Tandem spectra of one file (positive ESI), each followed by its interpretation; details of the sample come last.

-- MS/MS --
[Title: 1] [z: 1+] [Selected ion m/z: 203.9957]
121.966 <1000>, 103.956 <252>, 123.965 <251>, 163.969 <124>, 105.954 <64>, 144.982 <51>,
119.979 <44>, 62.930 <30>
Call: Reads as inorganic or metal-containing ion. Estimated probability 0.80. Observed at 0.1 min.

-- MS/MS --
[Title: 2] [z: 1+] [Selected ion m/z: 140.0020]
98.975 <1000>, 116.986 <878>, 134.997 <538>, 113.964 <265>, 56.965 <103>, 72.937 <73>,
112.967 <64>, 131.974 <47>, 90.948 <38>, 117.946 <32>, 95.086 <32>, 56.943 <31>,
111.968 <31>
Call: Reads as inorganic or metal-containing ion. Estimated probability 0.80. Observed at 0.1 min.

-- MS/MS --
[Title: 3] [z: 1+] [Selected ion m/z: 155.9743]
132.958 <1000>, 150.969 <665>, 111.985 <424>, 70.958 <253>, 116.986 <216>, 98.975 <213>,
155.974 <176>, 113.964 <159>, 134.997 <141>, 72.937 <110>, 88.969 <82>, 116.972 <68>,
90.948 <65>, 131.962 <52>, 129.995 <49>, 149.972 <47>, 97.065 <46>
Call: Reads as inorganic or metal-containing ion. Estimated probability 0.80. Observed at 0.1 min.

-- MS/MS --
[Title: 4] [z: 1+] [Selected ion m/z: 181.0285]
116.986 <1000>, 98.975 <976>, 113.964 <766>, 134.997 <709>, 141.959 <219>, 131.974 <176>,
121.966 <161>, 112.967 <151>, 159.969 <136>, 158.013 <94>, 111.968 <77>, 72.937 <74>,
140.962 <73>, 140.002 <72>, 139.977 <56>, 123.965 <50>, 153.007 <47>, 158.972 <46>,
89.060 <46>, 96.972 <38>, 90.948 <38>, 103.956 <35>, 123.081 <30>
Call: Probably not a sample metabolite as such: calcium adduct ion, CaC9H10Na+. Estimated probability 0.95. Observed at 0.1 min.

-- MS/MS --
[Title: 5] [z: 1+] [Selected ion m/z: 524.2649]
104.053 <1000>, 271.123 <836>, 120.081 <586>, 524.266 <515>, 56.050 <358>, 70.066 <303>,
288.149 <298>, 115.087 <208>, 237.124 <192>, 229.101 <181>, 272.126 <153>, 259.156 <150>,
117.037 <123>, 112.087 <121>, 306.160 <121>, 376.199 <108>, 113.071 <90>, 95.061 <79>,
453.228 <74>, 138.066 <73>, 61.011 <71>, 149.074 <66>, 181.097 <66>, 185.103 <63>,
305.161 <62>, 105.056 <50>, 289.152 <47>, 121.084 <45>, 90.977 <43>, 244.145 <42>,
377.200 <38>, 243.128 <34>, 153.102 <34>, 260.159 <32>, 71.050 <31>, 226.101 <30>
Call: [M+H]+ of C23H37N7O5S; a weak lead is Met-Arg-Phe-Ala acetate salt, CSCCC(N)C(=O)NC(CCCN=C(N)N)C(=O)NC(Cc1ccccc1)C(=O)NC(C)C(=O)O or something close to it. Class: Polypeptides. Estimated probability 0.52. Observed at 0.1 min.
Possible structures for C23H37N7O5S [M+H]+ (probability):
Met-Arg-Phe-Ala acetate salt, CSCCC(N)C(=O)NC(CCCN=C(N)N)C(=O)NC(Cc1ccccc1)C(=O)NC(C)C(=O)O: 24%
none of these: 76%

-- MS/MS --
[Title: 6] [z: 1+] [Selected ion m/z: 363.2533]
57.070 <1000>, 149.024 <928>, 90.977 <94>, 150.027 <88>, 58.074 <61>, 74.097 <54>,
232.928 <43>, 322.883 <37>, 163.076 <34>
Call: Ion formula probably C22H35O4+. This spectrum alone may not be enough to confirm it. Estimated probability 0.59. Observed at 0.1 min.
Possible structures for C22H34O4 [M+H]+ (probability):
Diisoheptyl phthalate, CC(C)CCCCOC(=O)c1ccccc1C(=O)OCCCCC(C)C: 16%
Diheptyl phthalate, CCCCCCCOC(=O)c1ccccc1C(=O)OCCCCCCC: 8%
none of these: 76%

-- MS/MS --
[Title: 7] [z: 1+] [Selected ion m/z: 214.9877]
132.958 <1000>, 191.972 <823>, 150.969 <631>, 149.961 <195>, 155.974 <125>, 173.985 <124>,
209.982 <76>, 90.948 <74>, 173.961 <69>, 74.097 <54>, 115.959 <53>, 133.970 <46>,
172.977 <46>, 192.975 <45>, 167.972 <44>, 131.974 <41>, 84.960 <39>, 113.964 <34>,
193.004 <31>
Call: Reads as inorganic or metal-containing ion. Estimated probability 0.80. Observed at 0.1 min.

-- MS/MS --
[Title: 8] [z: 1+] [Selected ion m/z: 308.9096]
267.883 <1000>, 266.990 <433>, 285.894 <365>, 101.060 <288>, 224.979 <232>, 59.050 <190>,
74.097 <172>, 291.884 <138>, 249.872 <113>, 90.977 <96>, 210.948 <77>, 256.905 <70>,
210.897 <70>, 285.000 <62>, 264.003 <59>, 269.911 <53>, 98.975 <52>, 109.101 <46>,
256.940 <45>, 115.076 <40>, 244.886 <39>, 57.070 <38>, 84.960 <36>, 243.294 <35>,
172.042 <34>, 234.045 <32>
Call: Precursor loses NH3 to 291.884. By mass alone: 101.060 C5H9O2+, 74.097 C4H12N+, 59.050 C3H7O+. Observed at 0.2 min.

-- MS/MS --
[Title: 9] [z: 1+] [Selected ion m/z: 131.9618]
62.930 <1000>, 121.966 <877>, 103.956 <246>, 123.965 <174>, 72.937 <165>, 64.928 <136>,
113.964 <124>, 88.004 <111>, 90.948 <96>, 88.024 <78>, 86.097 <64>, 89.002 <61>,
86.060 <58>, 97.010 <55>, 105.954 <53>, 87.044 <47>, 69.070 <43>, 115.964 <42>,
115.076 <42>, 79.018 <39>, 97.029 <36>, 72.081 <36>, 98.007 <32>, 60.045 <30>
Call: Reads as inorganic or metal-containing ion. Estimated probability 0.80. Observed at 0.2 min.

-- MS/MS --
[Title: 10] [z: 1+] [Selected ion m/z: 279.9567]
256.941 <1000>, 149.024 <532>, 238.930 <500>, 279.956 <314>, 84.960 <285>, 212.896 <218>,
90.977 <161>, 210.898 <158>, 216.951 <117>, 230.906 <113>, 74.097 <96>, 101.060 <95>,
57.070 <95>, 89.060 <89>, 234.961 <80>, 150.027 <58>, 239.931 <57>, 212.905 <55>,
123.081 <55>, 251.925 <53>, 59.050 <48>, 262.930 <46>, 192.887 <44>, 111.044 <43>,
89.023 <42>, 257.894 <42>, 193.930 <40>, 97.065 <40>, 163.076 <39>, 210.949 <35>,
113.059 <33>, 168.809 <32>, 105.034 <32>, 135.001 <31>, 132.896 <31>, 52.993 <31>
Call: Reads as inorganic or metal-containing ion. Estimated probability 0.80. Observed at 0.2 min.

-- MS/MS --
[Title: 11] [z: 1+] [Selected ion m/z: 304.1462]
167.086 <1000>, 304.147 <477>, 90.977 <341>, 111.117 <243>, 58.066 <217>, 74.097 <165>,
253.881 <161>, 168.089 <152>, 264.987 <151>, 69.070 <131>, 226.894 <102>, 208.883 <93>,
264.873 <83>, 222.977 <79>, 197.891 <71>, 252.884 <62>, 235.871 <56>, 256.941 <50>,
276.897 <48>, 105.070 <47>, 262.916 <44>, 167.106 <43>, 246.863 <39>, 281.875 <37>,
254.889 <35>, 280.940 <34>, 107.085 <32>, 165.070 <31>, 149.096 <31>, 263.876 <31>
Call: By mass alone: 111.117 C8H15+, 74.097 C4H12N+, 69.070 C5H9+, 58.066 C3H8N+. Observed at 0.2 min.

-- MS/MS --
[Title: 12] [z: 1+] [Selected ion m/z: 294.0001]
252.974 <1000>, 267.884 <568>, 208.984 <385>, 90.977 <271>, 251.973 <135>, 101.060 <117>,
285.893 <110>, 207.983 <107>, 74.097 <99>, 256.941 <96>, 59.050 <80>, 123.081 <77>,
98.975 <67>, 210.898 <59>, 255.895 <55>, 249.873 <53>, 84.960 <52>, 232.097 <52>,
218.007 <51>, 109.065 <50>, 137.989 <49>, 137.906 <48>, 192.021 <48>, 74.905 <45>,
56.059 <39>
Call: Reads as inorganic or metal-containing ion. Estimated probability 0.65. Observed at 0.3 min.

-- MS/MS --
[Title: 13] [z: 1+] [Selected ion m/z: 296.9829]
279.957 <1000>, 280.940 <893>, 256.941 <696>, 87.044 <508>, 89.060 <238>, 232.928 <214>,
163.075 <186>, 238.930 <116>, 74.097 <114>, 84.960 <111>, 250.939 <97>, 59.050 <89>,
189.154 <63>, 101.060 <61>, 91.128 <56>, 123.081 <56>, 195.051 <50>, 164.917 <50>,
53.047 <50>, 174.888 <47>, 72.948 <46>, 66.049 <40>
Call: Precursor loses NH3 to 279.957. By mass alone: 89.060 C4H9O2+, 87.044 C4H7O2+, 74.097 C4H12N+, 59.050 C3H7O+. Commonly read as 89.060 (polyethylene glycol unit), though other structures fit. Observed at 0.4 min.

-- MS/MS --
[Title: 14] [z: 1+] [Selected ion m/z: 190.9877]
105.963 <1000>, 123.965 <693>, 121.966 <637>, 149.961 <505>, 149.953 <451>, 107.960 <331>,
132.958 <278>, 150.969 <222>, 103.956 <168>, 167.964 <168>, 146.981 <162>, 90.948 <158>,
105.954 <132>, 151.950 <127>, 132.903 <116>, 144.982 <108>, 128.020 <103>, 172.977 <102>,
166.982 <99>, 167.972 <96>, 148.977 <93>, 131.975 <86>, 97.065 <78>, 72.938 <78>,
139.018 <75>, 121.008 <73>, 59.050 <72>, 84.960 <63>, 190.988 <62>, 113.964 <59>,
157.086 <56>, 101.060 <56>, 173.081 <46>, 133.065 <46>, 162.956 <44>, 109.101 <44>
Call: Reads as inorganic or metal-containing ion. Estimated probability 0.80. Observed at 0.9 min.

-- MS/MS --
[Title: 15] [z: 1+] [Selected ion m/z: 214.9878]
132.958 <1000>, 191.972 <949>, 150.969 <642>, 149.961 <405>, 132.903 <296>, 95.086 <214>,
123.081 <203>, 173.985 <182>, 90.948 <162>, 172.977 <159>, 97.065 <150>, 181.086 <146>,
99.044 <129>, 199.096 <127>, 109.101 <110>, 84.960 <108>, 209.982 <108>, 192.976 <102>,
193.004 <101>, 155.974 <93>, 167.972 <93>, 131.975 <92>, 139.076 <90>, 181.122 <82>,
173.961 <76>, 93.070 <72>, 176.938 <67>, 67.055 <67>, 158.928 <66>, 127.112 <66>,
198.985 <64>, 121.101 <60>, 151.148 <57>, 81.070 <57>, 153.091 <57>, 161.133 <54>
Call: Reads as inorganic or metal-containing ion. Estimated probability 0.80. Observed at 0.9 min.

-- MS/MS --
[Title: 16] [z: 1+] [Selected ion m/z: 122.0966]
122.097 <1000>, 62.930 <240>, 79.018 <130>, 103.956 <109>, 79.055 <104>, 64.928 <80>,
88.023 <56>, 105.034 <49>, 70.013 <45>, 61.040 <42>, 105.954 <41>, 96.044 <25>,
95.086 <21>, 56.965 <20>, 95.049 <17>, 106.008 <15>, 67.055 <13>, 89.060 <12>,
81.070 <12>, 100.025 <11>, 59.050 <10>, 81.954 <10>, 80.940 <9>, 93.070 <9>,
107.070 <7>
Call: Ion formula probably C8H12N+. Another ion of the same compound would help confirm this. Observed at 0.9 min.

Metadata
Instrument: Q Exactive
Study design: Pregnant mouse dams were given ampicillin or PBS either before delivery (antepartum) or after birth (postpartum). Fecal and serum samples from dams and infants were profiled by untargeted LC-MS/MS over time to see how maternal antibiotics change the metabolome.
This injection: run type: blank; method: C18 positive mode DDA Q Exactive
Dataset: Maternal Infant Mouse Antibiotics
Accession: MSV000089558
